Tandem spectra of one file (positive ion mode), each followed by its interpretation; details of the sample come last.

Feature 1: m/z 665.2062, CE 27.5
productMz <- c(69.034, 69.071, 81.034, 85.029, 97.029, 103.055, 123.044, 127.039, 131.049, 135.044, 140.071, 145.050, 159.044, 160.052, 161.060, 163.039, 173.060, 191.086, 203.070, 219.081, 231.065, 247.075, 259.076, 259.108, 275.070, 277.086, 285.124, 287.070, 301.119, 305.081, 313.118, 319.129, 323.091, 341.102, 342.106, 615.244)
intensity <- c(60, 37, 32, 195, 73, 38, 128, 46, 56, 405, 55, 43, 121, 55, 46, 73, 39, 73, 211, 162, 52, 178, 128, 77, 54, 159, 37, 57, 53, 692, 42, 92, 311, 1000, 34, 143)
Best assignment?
Losses from the precursor: C12H20O10 to 341.102. By mass alone: 140.071 C7H10NO2+, 123.044 C7H7O2+, 97.029 C5H5O2+. Ranked ion formulas (unconfirmed): C31H37O16+, score 0.46. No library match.

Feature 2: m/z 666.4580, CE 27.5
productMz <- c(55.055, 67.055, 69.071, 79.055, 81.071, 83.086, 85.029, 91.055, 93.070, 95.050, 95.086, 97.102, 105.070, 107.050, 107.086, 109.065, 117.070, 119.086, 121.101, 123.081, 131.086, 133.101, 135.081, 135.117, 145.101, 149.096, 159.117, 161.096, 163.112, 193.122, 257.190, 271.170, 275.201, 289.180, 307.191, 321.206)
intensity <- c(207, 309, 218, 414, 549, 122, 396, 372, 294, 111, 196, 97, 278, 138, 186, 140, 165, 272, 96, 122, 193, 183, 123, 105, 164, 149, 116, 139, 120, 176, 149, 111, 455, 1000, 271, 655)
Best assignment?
Best ion formula, uncertain: C37H64NO9+.

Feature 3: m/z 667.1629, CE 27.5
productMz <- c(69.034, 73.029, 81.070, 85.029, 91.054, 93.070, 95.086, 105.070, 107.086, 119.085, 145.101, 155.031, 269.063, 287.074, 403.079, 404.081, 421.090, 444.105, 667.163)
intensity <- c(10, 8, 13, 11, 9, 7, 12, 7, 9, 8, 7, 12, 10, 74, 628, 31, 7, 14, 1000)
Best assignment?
Tentatively Procumbenoside A, COc1cc2c(OC3OCC(O)(CO)C3OC3OCC(O)C(O)C3O)c3c(c(-c4ccc5c(c4)OCO5)c2cc1OC)C(=O)OC3 or a related isomer (C31H32O15, [M+Na]+). Class: Lignan glycosides.
Structure candidates for C31H32O15 [M+Na]+, most likely first: Procumbenoside A, COc1cc2c(OC3OCC(O)(CO)C3OC3OCC(O)C(O)C3O)c3c(c(-c4ccc5c(c4)OCO5)c2cc1OC)C(=O)OC3: 0.27; not listed: 0.73

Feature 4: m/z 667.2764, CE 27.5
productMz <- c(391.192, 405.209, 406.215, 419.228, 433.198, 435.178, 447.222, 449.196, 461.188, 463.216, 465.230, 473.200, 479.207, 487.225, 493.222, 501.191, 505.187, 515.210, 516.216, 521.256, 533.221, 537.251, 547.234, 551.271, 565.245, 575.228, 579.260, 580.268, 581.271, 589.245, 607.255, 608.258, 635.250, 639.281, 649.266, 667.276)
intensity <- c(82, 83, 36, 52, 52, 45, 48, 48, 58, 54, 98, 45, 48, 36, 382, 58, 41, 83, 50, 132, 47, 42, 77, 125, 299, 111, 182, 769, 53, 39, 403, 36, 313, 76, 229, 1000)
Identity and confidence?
Losses from the precursor: H2O to 649.266, CH4O to 635.250, C2H4O2 to 607.255. Ion C37H39N4O8+, likely [M+H]+ of C37H38N4O8; structure open.

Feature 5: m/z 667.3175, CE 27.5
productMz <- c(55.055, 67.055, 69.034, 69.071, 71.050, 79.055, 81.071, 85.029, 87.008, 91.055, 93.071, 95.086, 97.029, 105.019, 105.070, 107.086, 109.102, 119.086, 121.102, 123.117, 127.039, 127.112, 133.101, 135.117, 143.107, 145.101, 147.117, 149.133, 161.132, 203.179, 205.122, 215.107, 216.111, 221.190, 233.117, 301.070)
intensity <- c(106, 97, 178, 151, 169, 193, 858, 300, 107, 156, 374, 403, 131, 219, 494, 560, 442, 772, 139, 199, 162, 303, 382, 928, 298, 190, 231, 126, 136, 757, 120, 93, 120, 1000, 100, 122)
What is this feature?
By mass alone: 135.117 C10H15+, 119.086 C9H11+, 107.086 C8H11+. Formula: undetermined. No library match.

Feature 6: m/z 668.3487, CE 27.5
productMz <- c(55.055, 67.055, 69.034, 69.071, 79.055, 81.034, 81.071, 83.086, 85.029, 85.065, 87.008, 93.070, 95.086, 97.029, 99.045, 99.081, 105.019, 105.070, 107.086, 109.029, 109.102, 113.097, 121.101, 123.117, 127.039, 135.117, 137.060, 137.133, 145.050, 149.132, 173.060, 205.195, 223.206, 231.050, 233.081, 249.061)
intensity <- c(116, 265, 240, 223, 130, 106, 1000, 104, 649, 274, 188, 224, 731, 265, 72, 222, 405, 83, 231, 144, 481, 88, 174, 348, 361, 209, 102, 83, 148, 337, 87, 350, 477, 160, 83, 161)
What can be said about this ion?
Best ion formula, uncertain: C30H54NO15+.

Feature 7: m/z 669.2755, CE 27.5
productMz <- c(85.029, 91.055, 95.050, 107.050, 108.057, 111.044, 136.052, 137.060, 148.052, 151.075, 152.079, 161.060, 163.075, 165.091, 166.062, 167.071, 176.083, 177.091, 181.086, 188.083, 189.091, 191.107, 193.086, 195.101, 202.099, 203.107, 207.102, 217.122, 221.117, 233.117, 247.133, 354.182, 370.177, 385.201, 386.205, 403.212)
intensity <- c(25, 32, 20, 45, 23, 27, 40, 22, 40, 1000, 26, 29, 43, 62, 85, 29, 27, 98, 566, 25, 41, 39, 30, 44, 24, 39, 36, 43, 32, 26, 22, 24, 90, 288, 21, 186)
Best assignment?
Ion C32H45O15+, likely [M+H]+ of C32H44O15; structure open.

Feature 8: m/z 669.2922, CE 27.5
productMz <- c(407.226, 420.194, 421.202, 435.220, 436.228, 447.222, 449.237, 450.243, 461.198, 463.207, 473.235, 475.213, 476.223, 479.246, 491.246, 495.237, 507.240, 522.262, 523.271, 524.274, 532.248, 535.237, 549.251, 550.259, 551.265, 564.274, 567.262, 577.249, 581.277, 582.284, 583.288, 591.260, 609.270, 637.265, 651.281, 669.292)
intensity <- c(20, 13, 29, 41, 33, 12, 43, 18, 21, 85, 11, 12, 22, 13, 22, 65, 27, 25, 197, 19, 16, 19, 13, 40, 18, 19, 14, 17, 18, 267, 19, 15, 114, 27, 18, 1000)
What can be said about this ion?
Losses from the precursor: C6H10O5 to 507.240. Ion C37H41N4O8+, likely [M+H]+ of C37H40N4O8; structure open. Class: Tetrapyrroles and derivatives.

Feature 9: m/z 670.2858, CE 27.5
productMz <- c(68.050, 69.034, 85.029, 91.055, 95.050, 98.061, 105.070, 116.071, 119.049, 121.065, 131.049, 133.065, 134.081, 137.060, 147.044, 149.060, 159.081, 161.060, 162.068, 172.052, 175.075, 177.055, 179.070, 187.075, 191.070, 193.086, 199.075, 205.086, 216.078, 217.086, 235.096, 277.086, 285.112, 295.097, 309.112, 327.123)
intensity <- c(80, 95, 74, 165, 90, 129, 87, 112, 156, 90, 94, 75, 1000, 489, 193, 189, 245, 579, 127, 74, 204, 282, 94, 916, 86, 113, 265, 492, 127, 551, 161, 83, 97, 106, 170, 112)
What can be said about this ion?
By mass alone: 134.081 C5H12NO3+, 98.061 C5H8NO+, 91.055 C7H7+. Ranked ion formulas (unconfirmed): C35H44NO12+, score 0.54. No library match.

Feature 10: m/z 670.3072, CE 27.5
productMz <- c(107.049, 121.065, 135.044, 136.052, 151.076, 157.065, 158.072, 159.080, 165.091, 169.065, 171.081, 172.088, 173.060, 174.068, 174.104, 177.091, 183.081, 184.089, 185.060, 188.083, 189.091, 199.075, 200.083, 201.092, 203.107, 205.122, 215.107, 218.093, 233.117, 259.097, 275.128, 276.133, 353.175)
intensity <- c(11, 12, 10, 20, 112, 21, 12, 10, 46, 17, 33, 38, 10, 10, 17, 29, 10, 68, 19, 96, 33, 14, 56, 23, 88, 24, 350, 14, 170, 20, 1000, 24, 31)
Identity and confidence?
Best ion formula, uncertain: C32H48NO14+.

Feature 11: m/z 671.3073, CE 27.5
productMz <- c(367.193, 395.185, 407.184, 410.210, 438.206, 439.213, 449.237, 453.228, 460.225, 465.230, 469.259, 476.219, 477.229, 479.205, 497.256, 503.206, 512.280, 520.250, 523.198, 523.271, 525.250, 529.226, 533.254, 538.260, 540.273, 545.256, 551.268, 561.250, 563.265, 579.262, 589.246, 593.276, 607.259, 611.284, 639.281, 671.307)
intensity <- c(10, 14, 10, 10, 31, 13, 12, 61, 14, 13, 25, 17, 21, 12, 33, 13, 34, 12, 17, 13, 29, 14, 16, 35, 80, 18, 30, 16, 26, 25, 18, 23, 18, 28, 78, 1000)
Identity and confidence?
Losses from the precursor: CH4O to 639.281, C6H10O4 to 525.250. Ion C37H43N4O8+, likely [M+H]+ of C37H42N4O8; structure open. Class: Tetrapyrroles and derivatives.
Structure candidates for C37H42N4O8 [M+H]+, most likely first: CCC1c2cc3[nH]c(c(C(=O)C(=O)OC)c4nc(cc5[nH]c(cc(n2)C1C)c(C(C)=O)c5C)C(C)C4CCC(=O)OC)c(C(=O)OC)c3C: 0.11; CCc1c(C(=O)OC)c2[nH]c1cc1nc(cc3[nH]c(cc4nc(c2CC(=O)OC)C(CCC(=O)OC)C4C)c(C)c3C=O)C(=O)C1(C)CC: 0.08; not listed: 0.81

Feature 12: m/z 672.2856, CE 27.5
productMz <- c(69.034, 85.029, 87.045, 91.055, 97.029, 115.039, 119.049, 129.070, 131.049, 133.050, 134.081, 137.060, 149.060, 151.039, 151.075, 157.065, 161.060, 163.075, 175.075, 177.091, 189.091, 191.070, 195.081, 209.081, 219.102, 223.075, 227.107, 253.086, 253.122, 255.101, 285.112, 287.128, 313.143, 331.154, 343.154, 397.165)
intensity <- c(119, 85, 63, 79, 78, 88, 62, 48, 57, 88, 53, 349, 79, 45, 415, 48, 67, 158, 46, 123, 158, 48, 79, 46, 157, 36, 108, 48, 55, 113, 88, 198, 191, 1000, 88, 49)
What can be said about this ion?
Ion C31H46NO15+, likely [M+NH4]+ of C31H42O15; structure open. Class: 2-arylbenzofuran flavonoids.
Structure candidates for C31H42O15 [M+NH4]+, most likely first: COc1cc(C2Oc3c(OC)cc(CCCO)cc3C2COC2OC(COC3OCC(O)(CO)C3O)C(O)C(O)C2O)ccc1O: 0.13; not listed: 0.87

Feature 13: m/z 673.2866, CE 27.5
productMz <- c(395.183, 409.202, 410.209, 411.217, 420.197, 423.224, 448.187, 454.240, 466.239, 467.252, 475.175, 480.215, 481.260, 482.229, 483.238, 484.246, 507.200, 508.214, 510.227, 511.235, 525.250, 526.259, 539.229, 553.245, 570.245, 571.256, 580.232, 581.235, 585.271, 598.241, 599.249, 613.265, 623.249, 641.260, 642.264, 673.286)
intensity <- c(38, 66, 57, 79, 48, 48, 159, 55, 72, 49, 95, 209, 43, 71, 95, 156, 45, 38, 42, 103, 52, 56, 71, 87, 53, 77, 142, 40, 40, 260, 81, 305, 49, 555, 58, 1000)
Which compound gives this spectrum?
Losses from the precursor: CH4O to 641.260, C2H4O2 to 613.265, C6H10O5 to 511.235. Ranked ion formulas (unconfirmed): C36H41N4O9+, score 0.14. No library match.

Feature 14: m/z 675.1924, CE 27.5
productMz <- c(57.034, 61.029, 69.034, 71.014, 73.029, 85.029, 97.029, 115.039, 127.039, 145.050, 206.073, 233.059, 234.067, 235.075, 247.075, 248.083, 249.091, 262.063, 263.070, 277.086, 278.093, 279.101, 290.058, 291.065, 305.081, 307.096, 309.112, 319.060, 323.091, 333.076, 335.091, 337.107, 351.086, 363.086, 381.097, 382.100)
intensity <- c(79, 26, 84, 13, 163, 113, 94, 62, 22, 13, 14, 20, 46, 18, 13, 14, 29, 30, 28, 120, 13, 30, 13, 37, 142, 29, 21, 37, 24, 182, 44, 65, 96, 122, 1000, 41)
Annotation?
Tentatively COc1cc2c(OC3OCC(O)C(O)C3OC3OC(CO)C(O)C(O)C3O)c3c(c(-c4ccc5c(c4)OCO5)c2cc1OC)C(=O)OC3 or a related isomer (C32H34O16, [M+H]+). Class: Lignan glycosides.
Structure candidates for C32H34O16 [M+H]+, most likely first: COc1cc2c(OC3OC(COC4OCC(O)C(O)C4O)C(O)C(O)C3O)c3c(c(-c4ccc5c(c4)OCO5)c2cc1OC)C(=O)OC3: 0.12; COc1cc2c(OC3OC(CO)C(O)C(O)C3OC3OCC(O)C(O)C3O)c3c(c(-c4ccc5c(c4)OCO5)c2cc1OC)C(=O)OC3 (in silico): 0.04; COc1cc2c(OC3OCC(O)C(O)C3OC3OC(CO)C(O)C(O)C3O)c3c(c(-c4ccc5c(c4)OCO5)c2cc1OC)C(=O)OC3: 0.04; not listed: 0.80

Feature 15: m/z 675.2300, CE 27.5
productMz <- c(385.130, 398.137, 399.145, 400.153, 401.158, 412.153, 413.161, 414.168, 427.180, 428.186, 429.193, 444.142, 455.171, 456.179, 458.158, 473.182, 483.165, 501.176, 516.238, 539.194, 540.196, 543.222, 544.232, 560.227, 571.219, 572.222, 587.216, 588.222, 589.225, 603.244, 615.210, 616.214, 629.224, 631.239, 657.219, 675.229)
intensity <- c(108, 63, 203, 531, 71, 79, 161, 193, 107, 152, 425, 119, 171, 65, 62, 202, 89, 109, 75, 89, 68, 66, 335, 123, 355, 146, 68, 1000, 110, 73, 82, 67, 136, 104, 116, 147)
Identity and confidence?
Losses from the precursor: H2O to 657.219, CH2O2 to 629.224. Ranked ion formulas (unconfirmed): C35H39N4O6S2+, score 0.09. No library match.

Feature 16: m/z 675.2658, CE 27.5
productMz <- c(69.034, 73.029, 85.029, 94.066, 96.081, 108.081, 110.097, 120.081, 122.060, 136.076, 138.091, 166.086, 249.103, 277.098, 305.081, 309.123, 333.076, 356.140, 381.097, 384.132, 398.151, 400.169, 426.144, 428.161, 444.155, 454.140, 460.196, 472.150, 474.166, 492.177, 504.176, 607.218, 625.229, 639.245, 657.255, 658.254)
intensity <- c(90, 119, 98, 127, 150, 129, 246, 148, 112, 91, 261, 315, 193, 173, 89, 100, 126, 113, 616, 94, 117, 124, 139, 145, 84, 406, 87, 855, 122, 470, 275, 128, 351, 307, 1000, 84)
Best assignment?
Losses from the precursor: H2O to 657.255, 2 H2O to 639.245. Ion C35H39N4O10+, likely [M+H]+ of C35H38N4O10; structure open.

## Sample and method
Organism listed for the study: Rostellularia procumbens
Mass spectrometer: Q Exactive
Data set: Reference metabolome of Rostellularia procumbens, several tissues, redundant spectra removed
